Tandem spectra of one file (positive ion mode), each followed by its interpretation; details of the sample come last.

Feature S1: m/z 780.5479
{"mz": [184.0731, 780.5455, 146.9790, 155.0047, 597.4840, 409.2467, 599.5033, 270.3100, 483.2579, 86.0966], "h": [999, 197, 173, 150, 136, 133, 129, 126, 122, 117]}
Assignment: Best ion formula, uncertain: C44H79NO8P+. A better scan would help confirm this. (p = 0.60). RT 8.1 min.
Peak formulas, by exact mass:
86.0966 C5H12N+
409.2467 C23H38O4P+
599.5033 C39H67O4+
780.5455 precursor

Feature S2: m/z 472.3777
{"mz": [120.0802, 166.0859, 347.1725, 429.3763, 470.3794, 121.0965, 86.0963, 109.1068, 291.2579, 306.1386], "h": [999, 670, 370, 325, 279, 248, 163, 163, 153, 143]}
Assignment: Best ion formula, uncertain: C30H50NO3+. A better scan would help confirm this. RT 10.0 min.

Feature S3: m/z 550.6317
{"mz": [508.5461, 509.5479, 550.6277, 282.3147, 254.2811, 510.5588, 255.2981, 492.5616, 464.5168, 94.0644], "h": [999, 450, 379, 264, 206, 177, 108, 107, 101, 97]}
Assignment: Best ion formula, uncertain: C38H80N+. A better scan would help confirm this. Some main peaks are unassigned, so the spectrum may be mixed. RT 12.5 min.

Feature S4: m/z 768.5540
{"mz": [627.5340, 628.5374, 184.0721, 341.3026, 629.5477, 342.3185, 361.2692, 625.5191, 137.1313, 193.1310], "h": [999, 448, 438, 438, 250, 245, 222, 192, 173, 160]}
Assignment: Best ion formula, uncertain: C43H79NO8P+. (p = 0.88). RT 8.2 min.
Peak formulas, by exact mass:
137.1313 C10H17+
341.3026 C21H41O3+
627.5340 C41H71O4+
629.5477 C41H73O4+

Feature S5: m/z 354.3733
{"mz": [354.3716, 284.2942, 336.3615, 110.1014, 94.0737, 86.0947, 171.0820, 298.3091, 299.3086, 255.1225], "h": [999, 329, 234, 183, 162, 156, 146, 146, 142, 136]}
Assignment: Best ion formula, uncertain: C23H48NO+. Some main peaks are unassigned, so the spectrum may be mixed. RT 11.8 min.

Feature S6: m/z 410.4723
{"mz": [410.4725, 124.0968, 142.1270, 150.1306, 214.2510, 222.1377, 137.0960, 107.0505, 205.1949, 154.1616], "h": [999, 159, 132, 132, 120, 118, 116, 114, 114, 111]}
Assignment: Best ion formula, uncertain: C28H60N+. Some main peaks are unassigned, so the spectrum may be mixed. RT 12.3 min.

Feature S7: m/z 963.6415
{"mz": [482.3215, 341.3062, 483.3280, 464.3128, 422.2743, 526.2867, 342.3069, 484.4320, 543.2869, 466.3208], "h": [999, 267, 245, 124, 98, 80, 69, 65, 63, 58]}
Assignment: Best ion formula, uncertain: C46H97N2O14P2+. A better scan would help confirm this. (p = 0.89). RT 7.4 min.
Peak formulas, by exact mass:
482.3215 C23H49NO7P+

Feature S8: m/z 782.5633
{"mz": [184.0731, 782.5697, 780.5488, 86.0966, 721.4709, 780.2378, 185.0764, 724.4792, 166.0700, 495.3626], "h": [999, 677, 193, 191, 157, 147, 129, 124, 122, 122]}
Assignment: A weak lead: PC 36:4, C44H80NO8P, [M+H]+. A better scan would help confirm this. (p = 0.62). RT 8.1 min.
Peak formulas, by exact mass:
86.0966 C5H12N+
166.0700 C5H12NO5+
495.3626 C29H52O4P+
782.5697 precursor

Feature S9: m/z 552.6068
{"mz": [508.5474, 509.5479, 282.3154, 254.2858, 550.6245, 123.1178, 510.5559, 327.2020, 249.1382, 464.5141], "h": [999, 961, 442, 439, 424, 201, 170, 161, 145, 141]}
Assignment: Best ion formula, uncertain: C37H78NO+. RT 12.3 min.

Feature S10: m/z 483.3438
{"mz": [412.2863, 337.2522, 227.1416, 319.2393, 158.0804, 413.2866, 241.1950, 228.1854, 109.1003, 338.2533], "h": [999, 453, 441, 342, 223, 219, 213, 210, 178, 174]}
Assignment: Likely glycocholic acid, CC(CCC(=O)NCC(=O)O)C1CCC2C3C(O)CC4CC(O)CCC4(C)C3CC(O)C12C or a close isomer (C26H43NO6, [M+NH4]+). (p = 0.90). RT 5.0 min.
Peak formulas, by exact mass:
109.1003 C8H13+
158.0804 C7H12NO3+
227.1416 C16H19O+
228.1854 C17H24+•
241.1950 C18H25+
337.2522 C24H33O+
412.2863 C26H38NO3+ (loss of H9NO3)
413.2866 C23H41O6+ (loss of C3H6N2)
Possible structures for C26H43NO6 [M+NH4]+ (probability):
glycocholic acid, CC(CCC(=O)NCC(=O)O)C1CCC2C3C(O)CC4CC(O)CCC4(C)C3CC(O)C12C 0.10
CC(CCC(=O)NCC(=O)O)C1CCC2C3CC(O)C4CC(O)CCC4(C)C3CC(O)C12C 0.08
CC(CCC(=O)NCC(=O)O)C1CCC2C3CC(O)C4C(O)CCCC4(C)C3CC(O)C12C 0.05
CC(CCC(=O)O)C1CCC2C3C(O)CC4CC(OC(=O)CN)CCC4(C)C3CC(O)C12C 0.04
not listed 0.73

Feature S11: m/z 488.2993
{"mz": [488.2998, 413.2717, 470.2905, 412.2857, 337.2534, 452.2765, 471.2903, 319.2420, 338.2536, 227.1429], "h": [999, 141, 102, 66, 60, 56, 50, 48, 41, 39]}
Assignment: [M+Na]+ of C26H43NO6; best candidate, uncertain: glycocholic acid, CC(CCC(=O)NCC(=O)O)C1CCC2C3C(O)CC4CC(O)CCC4(C)C3CC(O)C12C. (p = 0.62). RT 5.1 min.
Peak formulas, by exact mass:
227.1429 C16H19O+
319.2420 C24H31+
337.2534 C24H33O+
338.2536 C16H36NO6+
412.2857 C26H38NO3+ (loss of H5NaO3)
470.2905 C26H41NNaO5+ (loss of H2O)
488.2998 precursor
Possible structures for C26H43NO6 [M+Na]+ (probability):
glycocholic acid, CC(CCC(=O)NCC(=O)O)C1CCC2C3C(O)CC4CC(O)CCC4(C)C3CC(O)C12C 0.62
CC(CCC(=O)NCC(=O)O)C1CCC2C3(O)CCC4CC(O)CCC4(C)C3CC(O)C12C 0.12
CC(CCC(=O)NCC(=O)O)C1CCC2C3CC(O)C4CC(O)CCC4(C)C3CC(O)C12C 0.04
not listed 0.22

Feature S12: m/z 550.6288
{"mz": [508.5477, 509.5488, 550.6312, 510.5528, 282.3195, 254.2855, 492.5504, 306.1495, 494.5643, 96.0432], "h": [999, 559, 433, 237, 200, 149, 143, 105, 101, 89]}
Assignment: Best ion formula, uncertain: C38H80N+. Some main peaks are unassigned, so the spectrum may be mixed. RT 12.5 min.

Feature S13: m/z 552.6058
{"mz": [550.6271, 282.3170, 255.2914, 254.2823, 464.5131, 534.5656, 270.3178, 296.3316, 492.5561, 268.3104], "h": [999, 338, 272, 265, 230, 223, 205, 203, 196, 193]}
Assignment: No confident formula. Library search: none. RT 11.5 min.

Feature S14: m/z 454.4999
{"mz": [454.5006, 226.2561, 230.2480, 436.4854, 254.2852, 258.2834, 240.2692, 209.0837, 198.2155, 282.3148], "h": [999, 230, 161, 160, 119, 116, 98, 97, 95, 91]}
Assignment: Best ion formula, uncertain: C30H64NO+. A better scan would help confirm this. RT 12.5 min.

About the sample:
MS platform: maXis
Run type: medium control
Dataset: Bicarbonate and Pseudomonas 3D
Keywords: 3D Microbial culture
